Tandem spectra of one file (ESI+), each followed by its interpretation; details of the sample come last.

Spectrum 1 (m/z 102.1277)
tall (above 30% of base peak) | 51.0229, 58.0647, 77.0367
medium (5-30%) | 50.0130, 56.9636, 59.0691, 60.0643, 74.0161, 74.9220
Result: Tentative composition C6H16N+. A better scan would help confirm this. RT = 51 s

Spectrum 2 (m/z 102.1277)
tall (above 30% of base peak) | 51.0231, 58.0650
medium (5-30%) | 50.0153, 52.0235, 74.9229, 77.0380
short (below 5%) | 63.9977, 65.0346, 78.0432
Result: C6H16N+; most likely C6H15N as [M+H]+. No structure assigned. RT = 51 s

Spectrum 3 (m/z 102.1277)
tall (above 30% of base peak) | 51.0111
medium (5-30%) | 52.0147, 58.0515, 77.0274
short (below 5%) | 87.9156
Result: Tentative composition C6H16N+. A better scan would help confirm this. RT = 52 s

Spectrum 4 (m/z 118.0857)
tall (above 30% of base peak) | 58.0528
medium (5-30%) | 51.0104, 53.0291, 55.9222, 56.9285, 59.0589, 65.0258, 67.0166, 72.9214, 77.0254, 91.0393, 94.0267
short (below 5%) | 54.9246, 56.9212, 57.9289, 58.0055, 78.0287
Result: Ion formula C5H12NO2+; adduct and structure open. Much of the strong signal is not assigned to this ion. RT = 52 s

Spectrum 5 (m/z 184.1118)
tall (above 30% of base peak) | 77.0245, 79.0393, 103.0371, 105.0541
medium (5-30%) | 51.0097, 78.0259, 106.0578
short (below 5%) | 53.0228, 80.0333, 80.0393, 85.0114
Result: Ion formula C13H14N+; adduct and structure open. A better scan would help confirm this. Much of the strong signal is not assigned to this ion. RT = 54 s

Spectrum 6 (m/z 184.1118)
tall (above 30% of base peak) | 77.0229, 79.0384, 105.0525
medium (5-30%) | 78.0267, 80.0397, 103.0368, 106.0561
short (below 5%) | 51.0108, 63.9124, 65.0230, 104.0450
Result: Ion formula C13H14N+; adduct and structure open. A better scan would help confirm this. Much of the strong signal is not assigned to this ion. RT = 54 s

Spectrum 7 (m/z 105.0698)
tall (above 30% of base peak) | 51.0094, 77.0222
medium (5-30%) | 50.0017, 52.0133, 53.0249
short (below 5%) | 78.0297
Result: Tentative composition C8H9+. Much of the strong signal is not assigned to this ion. RT = 54 s

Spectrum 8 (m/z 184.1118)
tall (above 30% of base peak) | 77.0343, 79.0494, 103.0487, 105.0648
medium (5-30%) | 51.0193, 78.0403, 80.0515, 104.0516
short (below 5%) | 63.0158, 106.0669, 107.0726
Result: Ion formula C13H14N+; adduct and structure open. A better scan would help confirm this. Much of the strong signal is not assigned to this ion. RT = 54 s

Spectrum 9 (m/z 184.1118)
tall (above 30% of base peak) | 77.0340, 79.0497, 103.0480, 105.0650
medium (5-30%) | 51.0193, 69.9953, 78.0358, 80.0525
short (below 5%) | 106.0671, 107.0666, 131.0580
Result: Ion formula C13H14N+; adduct and structure open. A better scan would help confirm this. Much of the strong signal is not assigned to this ion. RT = 55 s

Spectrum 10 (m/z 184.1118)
tall (above 30% of base peak) | 51.0235 [C4H3+], 77.0394 [C6H5+], 79.0538 [C6H7+], 103.0535 [C8H7+], 105.0679
medium (5-30%) | 56.0488 [C3H6N+], 56.9407, 78.0426, 80.0596, 90.0373, 131.0553
short (below 5%) | 82.0275, 99.0548, 106.0715, 153.0584
Result: C13H14N+; most likely C13H14N as [M]+. No structure assigned. Confidence 0.90. RT = 56 s.
Structure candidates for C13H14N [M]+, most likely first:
  1-[(3-methylphenyl)methyl]pyridin-1-ium, Cc1cccc(C[n+]2ccccc2)c1, p=15%
  1-[(2-methylphenyl)methyl]pyridin-1-ium, Cc1ccccc1C[n+]1ccccc1, p=7%
  other, p=78%

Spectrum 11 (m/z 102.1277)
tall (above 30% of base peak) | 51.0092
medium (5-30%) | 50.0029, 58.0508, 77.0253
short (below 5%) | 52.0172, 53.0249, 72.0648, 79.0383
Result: Tentative composition C6H16N+. A better scan would help confirm this. RT = 56 s

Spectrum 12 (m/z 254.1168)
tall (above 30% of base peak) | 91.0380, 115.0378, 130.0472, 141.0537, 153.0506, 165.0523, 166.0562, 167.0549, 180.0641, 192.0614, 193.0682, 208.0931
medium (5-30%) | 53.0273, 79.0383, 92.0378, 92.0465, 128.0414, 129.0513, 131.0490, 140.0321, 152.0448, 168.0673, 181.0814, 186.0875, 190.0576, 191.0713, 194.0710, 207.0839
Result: Tentative composition C16H16NO2+. A better scan would help confirm this. Much of the strong signal is not assigned to this ion. RT = 56 s

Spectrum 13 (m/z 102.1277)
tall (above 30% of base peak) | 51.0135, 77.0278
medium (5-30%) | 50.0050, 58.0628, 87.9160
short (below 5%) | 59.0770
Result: Tentative composition C6H16N+. A better scan would help confirm this. Much of the strong signal is not assigned to this ion. RT = 57 s

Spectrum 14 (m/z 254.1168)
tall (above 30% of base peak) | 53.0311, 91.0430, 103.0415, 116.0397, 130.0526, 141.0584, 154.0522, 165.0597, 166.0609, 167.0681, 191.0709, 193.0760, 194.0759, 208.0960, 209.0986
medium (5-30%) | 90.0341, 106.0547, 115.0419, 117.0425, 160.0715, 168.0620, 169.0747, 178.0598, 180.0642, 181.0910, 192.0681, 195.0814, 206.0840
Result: Ion formula C16H16NO2+; adduct and structure open. A better scan would help confirm this. Much of the strong signal is not assigned to this ion. RT = 57 s

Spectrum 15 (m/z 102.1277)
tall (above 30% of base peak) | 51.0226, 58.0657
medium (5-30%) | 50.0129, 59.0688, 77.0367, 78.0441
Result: C6H16N+; most likely C6H15N as [M+H]+. No structure assigned. RT = 57 s

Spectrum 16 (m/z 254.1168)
tall (above 30% of base peak) | 91.0547 [C7H7+], 166.0747, 167.0739, 193.0881
medium (5-30%) | 55.0546 [C4H7+], 65.0384 [C5H5+], 68.9963 [C3HO2+], 70.0640 [C4H8N+], 115.0539 [C9H7+], 116.0475, 130.0659 [C9H8N+], 141.0517, 141.1026, 143.0722, 153.0723, 155.0728, 165.0684 [C13H9+], 168.0782, 169.0832, 180.0806 [C13H10N+], 182.0949 [C13H12N+], 191.0830, 192.0847, 194.0862, 204.0826, 206.0984, 207.1114, 208.1139
Result: C16H16NO2+; most likely C16H15NO2 as [M+H]+. No structure assigned. Confidence 0.80. RT = 57 s

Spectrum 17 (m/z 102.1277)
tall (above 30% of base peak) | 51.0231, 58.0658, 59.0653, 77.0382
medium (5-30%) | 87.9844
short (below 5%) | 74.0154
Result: C6H16N+; most likely C6H15N as [M+H]+. No structure assigned. RT = 58 s

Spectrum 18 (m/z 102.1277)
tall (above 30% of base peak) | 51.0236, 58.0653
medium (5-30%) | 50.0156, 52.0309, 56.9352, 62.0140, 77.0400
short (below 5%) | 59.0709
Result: C6H16N+; most likely C6H15N as [M+H]+. No structure assigned. RT = 58 s

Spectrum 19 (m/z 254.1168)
tall (above 30% of base peak) | 82.0659 [C5H8N+], 91.0582, 103.0526 [C8H7+], 130.0623, 142.0706, 153.0704 [C12H9+], 166.0747, 167.0726, 180.0814 [C13H10N+], 192.0796 [C14H10N+], 193.0899, 194.0929, 208.1145
medium (5-30%) | 55.0542 [C4H7+], 72.0808 [C4H10N+], 104.0589, 105.0691 [C8H9+], 115.0547 [C9H7+], 116.0505 [C8H6N+], 118.0663 [C8H8N+], 140.0494 [C10H6N+], 154.0767, 165.0694 [C13H9+], 181.1059, 195.0953, 198.0996, 210.1270 [C15H16N+], 212.1026
Result: C16H16NO2+; most likely C16H15NO2 as [M+H]+. No structure assigned. Confidence 0.85. RT = 59 s

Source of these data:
Source given for the study: Marine sponges, algae and tunicates
Study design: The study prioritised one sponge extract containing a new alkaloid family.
Extract: n-BuOH partition of EtOH extract
Material: marine sponge n-BuOH extract
Method: UPLC-QTOF MS/MS, Agilent 6545
Project: Marine Specimens Lab
